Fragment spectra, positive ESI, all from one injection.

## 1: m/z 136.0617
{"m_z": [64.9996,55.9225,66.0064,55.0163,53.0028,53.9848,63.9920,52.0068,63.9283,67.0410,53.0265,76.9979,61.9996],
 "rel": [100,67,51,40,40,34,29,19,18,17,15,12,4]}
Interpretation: Ion formula C5H6N5+; adduct and structure open. A better scan would help confirm this. Much of the strong signal is not assigned to this ion. It comes off at 0.9 min.

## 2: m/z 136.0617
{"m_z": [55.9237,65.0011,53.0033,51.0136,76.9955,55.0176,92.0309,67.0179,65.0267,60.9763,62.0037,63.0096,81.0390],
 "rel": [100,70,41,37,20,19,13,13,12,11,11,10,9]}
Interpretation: Ion formula C5H6N5+; adduct and structure open. A better scan would help confirm this. Much of the strong signal is not assigned to this ion. It comes off at 0.9 min.

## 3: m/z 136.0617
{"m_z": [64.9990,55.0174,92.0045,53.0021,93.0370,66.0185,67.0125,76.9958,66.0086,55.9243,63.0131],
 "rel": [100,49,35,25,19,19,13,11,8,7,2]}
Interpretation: Ion formula C5H6N5+; adduct and structure open. A better scan would help confirm this. Much of the strong signal is not assigned to this ion. It comes off at 0.9 min.

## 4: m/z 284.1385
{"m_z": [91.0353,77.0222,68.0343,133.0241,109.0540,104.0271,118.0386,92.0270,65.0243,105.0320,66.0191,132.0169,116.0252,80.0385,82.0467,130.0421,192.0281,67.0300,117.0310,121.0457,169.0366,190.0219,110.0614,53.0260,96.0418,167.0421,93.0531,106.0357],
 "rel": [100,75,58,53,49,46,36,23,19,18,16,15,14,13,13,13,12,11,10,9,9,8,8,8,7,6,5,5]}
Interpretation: Ion formula C16H18N3O2+; adduct and structure open. A better scan would help confirm this. Much of the strong signal is not assigned to this ion. It comes off at 0.9 min.

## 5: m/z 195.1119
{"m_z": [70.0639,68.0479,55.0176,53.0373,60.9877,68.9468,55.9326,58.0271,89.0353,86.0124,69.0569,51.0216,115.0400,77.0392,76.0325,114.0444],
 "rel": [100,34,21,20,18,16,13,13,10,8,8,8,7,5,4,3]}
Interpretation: Assigned ions: 70.0639 C4H8N+, 68.0479 C4H6N+, 55.0176 C3H3O+. [M+H]+ of C10H14N2O2; a weak lead is O=C1C2CCCN2C(=O)C2CCCN12 or something close to it. Confidence 0.58. It comes off at 0.9 min.
Structure candidates for C10H14N2O2 [M+H]+, most likely first: 0.58 O=C1C2CCCN2C(=O)C2CCCN12 | 0.04 C=CCC1NC(=O)C2CCCN2C1=O | 0.38 none of these

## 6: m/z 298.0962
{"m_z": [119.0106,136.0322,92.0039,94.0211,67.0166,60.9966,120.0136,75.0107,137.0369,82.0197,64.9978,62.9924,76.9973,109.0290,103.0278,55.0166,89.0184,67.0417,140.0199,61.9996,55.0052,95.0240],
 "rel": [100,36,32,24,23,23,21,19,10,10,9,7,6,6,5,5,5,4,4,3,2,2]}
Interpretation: Likely 5'-methylthioadenosine, CSCC1OC(n2cnc3c(N)ncnc32)C(O)C1O (C11H15N5O3S, [M+H]+). Likely class: 5'-deoxyribonucleosides. A better scan would help confirm this. Confidence 0.77. It comes off at 0.9 min.
Structure candidates for C11H15N5O3S [M+H]+, most likely first: 0.77 5'-methylthioadenosine, CSCC1OC(n2cnc3c(N)ncnc32)C(O)C1O | 0.23 none of these

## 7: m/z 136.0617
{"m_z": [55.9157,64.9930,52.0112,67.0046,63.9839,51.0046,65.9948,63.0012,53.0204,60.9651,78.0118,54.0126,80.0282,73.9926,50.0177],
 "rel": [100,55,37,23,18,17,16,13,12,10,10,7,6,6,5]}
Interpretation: Best ion formula, uncertain: C5H6N5+. A better scan would help confirm this. Much of the strong signal is not assigned to this ion. It comes off at 0.9 min.

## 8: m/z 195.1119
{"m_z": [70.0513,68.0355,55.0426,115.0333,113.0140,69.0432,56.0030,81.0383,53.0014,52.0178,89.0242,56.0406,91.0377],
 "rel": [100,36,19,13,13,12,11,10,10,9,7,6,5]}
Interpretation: Likely formula C10H14N2O2 ([M+H]+, ion C10H15N2O2+). A better scan would help confirm this. Confidence 0.75. It comes off at 0.9 min.

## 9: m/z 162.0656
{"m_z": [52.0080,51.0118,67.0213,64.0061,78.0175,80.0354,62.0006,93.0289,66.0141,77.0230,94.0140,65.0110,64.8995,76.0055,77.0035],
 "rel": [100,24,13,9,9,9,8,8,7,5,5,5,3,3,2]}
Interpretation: Ion formula C8H8N3O+; adduct and structure open. A better scan would help confirm this. Much of the strong signal is not assigned to this ion. It comes off at 0.9 min.

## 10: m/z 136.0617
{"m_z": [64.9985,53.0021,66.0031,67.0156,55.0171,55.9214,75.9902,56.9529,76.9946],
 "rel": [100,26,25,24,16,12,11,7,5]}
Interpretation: Ion formula C5H6N5+; adduct and structure open. A better scan would help confirm this. Much of the strong signal is not assigned to this ion. It comes off at 0.9 min.

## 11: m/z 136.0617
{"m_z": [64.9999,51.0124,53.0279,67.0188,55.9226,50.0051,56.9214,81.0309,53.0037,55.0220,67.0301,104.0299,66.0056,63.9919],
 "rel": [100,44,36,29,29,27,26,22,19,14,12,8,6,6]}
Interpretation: Ion formula C5H6N5+; adduct and structure open. A better scan would help confirm this. Much of the strong signal is not assigned to this ion. It comes off at 0.9 min.

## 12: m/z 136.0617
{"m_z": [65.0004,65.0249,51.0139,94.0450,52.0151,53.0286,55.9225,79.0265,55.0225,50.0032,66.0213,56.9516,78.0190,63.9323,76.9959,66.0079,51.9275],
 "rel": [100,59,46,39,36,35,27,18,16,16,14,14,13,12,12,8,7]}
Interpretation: Ion formula C5H6N5+; adduct and structure open. A better scan would help confirm this. Much of the strong signal is not assigned to this ion. It comes off at 0.9 min.

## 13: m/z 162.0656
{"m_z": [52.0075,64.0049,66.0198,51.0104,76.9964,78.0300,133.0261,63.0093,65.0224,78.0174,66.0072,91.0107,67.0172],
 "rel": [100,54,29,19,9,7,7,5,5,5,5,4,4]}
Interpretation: Likely formula C8H7N3O ([M+H]+, ion C8H8N3O+). A better scan would help confirm this. Confidence 0.90. It comes off at 0.9 min.

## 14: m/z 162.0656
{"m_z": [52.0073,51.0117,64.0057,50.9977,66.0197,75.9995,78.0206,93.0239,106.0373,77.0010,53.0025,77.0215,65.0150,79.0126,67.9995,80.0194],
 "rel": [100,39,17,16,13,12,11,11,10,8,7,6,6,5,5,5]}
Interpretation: Ion formula C8H8N3O+; adduct and structure open. A better scan would help confirm this. Much of the strong signal is not assigned to this ion. It comes off at 0.9 min.

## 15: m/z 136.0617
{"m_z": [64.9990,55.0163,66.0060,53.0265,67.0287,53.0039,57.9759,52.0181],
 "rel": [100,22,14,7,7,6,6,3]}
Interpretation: Ion formula C5H6N5+; adduct and structure open. A better scan would help confirm this. Much of the strong signal is not assigned to this ion. It comes off at 0.9 min.

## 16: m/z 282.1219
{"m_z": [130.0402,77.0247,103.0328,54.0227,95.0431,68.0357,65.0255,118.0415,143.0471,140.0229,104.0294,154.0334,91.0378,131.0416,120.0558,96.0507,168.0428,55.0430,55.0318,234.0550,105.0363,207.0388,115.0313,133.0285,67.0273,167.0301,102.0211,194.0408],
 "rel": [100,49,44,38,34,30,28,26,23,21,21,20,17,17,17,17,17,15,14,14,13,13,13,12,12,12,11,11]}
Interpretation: Likely formula C16H15N3O2 ([M+H]+, ion C16H16N3O2+). A better scan would help confirm this. Confidence 0.82. It comes off at 0.9 min.

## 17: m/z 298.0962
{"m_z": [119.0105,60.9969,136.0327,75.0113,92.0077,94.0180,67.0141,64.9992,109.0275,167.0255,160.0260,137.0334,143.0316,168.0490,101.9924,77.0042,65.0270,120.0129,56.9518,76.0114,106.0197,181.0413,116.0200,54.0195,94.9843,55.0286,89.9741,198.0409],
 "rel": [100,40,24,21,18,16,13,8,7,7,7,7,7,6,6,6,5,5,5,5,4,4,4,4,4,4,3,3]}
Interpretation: Likely 5'-methylthioadenosine, CSCC1OC(n2cnc3c(N)ncnc32)C(O)C1O (C11H15N5O3S, [M+H]+). A better scan would help confirm this. Confidence 0.77. It comes off at 0.9 min.
Structure candidates for C11H15N5O3S [M+H]+, most likely first: 0.77 5'-methylthioadenosine, CSCC1OC(n2cnc3c(N)ncnc32)C(O)C1O | 0.23 none of these

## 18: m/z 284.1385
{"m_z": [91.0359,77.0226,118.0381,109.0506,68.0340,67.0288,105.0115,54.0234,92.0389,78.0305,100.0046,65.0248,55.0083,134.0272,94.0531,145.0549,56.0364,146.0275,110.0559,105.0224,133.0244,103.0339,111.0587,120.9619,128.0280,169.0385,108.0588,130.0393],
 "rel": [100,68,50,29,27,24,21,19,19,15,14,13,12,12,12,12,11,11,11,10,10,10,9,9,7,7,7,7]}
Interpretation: Ion formula C16H18N3O2+; adduct and structure open. A better scan would help confirm this. Confidence 0.97. It comes off at 0.9 min.

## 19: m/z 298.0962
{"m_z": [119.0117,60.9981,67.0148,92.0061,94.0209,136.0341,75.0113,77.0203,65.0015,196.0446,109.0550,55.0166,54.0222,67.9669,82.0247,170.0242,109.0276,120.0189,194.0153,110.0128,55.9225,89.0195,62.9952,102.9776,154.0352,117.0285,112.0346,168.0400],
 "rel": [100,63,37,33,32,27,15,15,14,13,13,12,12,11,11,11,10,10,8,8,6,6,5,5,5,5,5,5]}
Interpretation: Likely 5'-methylthioadenosine, CSCC1OC(n2cnc3c(N)ncnc32)C(O)C1O (C11H15N5O3S, [M+H]+). A better scan would help confirm this. Confidence 0.77. It comes off at 0.9 min.
Structure candidates for C11H15N5O3S [M+H]+, most likely first: 0.77 5'-methylthioadenosine, CSCC1OC(n2cnc3c(N)ncnc32)C(O)C1O | 0.23 none of these

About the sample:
Species: Antarctic bacteria
Instrument: Agilent QTOF
Sample: medium: M2
Project: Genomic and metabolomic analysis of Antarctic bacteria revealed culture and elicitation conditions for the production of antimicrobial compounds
